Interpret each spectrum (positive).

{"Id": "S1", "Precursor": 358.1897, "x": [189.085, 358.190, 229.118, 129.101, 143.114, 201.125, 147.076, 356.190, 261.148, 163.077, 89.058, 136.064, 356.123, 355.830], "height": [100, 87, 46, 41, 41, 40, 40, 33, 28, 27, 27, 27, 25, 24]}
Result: Small ions: 89.058 C4H9O2+. RT 184 s.

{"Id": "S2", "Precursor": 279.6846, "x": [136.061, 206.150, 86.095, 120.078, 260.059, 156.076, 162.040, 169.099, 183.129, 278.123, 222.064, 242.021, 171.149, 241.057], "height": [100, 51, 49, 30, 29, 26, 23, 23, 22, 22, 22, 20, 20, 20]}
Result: Not annotated. RT 212 s.

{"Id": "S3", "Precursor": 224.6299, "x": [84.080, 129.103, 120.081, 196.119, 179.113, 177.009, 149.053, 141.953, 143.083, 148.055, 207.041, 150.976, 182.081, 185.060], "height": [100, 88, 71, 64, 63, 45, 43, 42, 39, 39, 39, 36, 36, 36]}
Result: Unassigned. RT 203 s.

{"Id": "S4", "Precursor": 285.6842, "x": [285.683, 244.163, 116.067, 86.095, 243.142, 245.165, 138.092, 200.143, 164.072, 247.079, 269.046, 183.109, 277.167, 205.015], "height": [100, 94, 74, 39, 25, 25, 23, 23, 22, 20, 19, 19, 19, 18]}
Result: No annotation. RT 213 s.

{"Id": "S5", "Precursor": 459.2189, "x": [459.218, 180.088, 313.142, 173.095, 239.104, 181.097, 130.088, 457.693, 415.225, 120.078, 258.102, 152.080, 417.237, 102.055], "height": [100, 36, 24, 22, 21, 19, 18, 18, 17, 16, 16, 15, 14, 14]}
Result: Losses from the precursor: CO2 to 415.225. Small ions: 102.055 C4H8NO2+. RT 193 s.

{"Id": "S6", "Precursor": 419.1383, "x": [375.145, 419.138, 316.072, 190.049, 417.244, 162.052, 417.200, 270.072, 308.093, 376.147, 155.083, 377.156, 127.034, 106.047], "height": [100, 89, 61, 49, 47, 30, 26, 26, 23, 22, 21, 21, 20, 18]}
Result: Losses from the precursor: CO2 to 375.145. RT 190 s.

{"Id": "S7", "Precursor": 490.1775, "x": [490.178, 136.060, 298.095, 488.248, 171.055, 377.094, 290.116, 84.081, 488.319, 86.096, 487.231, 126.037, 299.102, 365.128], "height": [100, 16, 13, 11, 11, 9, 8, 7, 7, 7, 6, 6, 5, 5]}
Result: Small ions: 86.096 C5H12N+, 84.081 C5H10N+. RT 203 s.

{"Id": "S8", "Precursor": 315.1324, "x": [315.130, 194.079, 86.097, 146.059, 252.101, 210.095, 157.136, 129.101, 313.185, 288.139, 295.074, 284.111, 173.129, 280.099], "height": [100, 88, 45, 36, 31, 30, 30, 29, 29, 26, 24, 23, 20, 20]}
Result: Small ions: 86.097 C5H12N+. RT 212 s.

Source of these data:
Sample origin: Mus musculus
Mass spectrometer: maXis
Data set: CalTech murine model autism study
Repository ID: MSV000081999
